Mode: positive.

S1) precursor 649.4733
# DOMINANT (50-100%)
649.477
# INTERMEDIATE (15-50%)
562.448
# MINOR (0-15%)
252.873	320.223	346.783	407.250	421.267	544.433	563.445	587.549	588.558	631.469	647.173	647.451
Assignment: Composition C35H66N2NaO7+; not identified further. This scan alone may not settle the call. tR 9.6 min.

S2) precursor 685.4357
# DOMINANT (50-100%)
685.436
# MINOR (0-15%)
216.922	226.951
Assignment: Composition C42H63NaO4P+; not identified further. Another ion of the same compound would help confirm this. tR 10.8 min.

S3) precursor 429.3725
# DOMINANT (50-100%)
165.090 [C10H13O2+]
# INTERMEDIATE (15-50%)
149.095 [C10H13O+]	163.111 [C11H15O+]	177.090 [C11H13O2+]	191.106 [C12H15O2+]	205.122 [C13H17O2+]
# MINOR (0-15%)
135.080 [C9H11O+]	139.074 [C8H11O2+]	166.094	175.112 [C12H15O+]	177.127 [C12H17O+]	219.138 [C14H19O2+]	233.155	429.372 [C29H49O2+ (precursor)]
Assignment: Likely formula C29H48O2 ([M+H]+, ion C29H49O2+). Likely class: Prenol lipids. Confidence 0.72. tR 9.9 min.
Possible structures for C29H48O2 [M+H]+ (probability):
C=C(C)CCCC(C)CCCC(C)CCCC1(C)CCc2c(C)c(O)c(C)c(C)c2O1 0.30
C=C(C)C(CCC(C)CCCC(C)C)CCC1(C)CCc2c(C)c(O)c(C)c(C)c2O1 0.03
something else 0.67

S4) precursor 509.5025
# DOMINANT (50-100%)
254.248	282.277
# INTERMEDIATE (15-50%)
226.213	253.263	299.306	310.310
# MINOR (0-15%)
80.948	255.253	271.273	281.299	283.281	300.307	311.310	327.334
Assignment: Composition C32H65N2O2+; not identified further. This scan alone may not settle the call. tR 10.5 min.

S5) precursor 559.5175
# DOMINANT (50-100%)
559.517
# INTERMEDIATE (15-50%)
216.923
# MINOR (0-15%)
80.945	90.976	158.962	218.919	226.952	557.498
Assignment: Reads as inorganic or metal-containing ion. Confidence 0.80. tR 11.2 min.

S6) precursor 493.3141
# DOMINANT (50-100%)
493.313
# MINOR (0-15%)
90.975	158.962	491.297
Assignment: Ion formula probably C26H46NaO7+. Another ion of the same compound would help confirm this. tR 11.3 min.

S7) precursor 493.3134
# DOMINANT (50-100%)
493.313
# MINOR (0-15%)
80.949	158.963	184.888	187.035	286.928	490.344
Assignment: Ion formula probably C26H46NaO7+. Another ion of the same compound would help confirm this. tR 10.5 min.

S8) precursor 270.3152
# DOMINANT (50-100%)
270.315 [C18H40N+ (precursor)]
# INTERMEDIATE (15-50%)
186.220 [C12H28N+]
# MINOR (0-15%)
102.129	159.101	184.207	254.247
Assignment: Composition C18H40N+; not identified further. Likely class: Organonitrogen compounds. This scan alone may not settle the call. Confidence 0.97. tR 10.1 min.

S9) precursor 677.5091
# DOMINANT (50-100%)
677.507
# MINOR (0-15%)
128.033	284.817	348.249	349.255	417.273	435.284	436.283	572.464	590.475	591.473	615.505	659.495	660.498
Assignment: Ion formula probably C37H70N2NaO7+. This scan alone may not settle the call. tR 10.0 min.

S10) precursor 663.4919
# DOMINANT (50-100%)
663.492 [C36H68N2NaO7+ (precursor)]
# MINOR (0-15%)
128.031 [C3H7NNaO3+]	184.892	334.238 [C23H30N2+•]	403.255 [C21H36N2NaO4+]	421.270	422.266	429.332	435.281 [C22H40N2NaO5+]	576.462 [C35H62NO5+]	577.461	601.490 [C35H66N2NaO4+]	645.478 [C36H66N2NaO6+]	646.484
Assignment: Composition C36H68N2NaO7+; not identified further. Likely class: Carboxylic acids and derivatives. Confidence 1.00. tR 9.8 min.

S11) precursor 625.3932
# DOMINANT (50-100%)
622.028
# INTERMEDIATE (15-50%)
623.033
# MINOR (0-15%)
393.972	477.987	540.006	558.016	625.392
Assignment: Ion formula probably C34H57O10+. The call may need more than this one scan. Some main peaks are unassigned, so the spectrum may be mixed. tR 10.2 min.

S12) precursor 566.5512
# DOMINANT (50-100%)
264.269 [C18H34N+]
# INTERMEDIATE (15-50%)
226.953	252.270	282.282
# MINOR (0-15%)
90.973	158.964	216.926	265.271	310.313
Assignment: Tentatively the lipid Cer 36:1;O2 (C36H71NO3, [M+H]+). This scan alone may not settle the call. Confidence 0.61. tR 11.3 min.

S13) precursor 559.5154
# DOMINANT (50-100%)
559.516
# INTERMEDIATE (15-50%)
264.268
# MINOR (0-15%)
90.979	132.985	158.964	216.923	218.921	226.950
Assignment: Reads as inorganic or metal-containing ion. Confidence 0.80. tR 10.6 min.

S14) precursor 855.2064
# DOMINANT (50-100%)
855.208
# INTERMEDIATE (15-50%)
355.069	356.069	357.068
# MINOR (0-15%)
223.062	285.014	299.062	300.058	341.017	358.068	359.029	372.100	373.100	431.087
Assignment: Reads as siloxane background ion. This scan alone may not settle the call. Confidence 0.93. tR 10.1 min.

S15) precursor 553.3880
# DOMINANT (50-100%)
313.179 [C15H30NaO3S+]	553.390 [C30H58NaO5S+ (precursor)]
# INTERMEDIATE (15-50%)
262.253	550.630	551.626
# MINOR (0-15%)
244.848	263.198 [C15H28NaO2+]	314.184	315.178
Assignment: Ion formula probably C30H58NaO5S+. Confidence 0.71. tR 9.8 min.
Possible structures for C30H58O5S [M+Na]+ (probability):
Didodecyl 3,3'-sulphinylbispropionate, CCCCCCCCCCCCOC(=O)CC[S+]([O-])CCC(=O)OCCCCCCCCCCCC 0.37
something else 0.63

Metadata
Source: Homo sapiens
Acquired on: maXis
Preparation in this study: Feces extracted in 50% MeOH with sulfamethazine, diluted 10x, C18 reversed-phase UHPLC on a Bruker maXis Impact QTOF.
Material: feces
Treatment: no buffer
Method: C18 RP-UHPLC, Bruker maXis Impact
Extract: 50% methanol
Clinical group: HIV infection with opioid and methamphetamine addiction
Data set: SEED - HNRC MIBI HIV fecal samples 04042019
